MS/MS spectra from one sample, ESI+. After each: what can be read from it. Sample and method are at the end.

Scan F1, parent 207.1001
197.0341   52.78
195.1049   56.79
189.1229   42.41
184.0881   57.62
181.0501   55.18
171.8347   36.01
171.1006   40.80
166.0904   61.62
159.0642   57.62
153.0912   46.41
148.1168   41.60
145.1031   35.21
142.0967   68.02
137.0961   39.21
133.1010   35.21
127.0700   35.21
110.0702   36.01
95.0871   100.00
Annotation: Low-mass fragments fit 133.1010 C10H13+. Retention time: 1.9 min.

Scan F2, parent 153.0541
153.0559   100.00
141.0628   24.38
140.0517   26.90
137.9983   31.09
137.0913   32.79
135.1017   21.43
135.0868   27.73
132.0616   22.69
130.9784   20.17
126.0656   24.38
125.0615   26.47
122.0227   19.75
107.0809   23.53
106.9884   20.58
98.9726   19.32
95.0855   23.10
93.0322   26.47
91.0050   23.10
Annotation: Mass differences fit C2H4O2 to 93.0322. Low-mass fragments fit 107.0809 C3H11N2O2+. Retention time: 2.0 min.

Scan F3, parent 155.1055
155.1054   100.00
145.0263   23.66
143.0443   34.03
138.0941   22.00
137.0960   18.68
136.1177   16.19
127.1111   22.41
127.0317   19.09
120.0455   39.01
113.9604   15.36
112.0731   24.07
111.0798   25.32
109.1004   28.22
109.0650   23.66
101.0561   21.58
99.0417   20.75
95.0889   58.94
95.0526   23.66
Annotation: Tentative composition C9H15O2+. A better scan would help confirm this. Much of the strong signal is not assigned to this ion. Retention time: 2.1 min.

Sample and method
Source: Homo sapiens
Instrument: maXis
Sample: material: house wall surface swab
Study: Amazon urbanization skin and environmental samples
MassIVE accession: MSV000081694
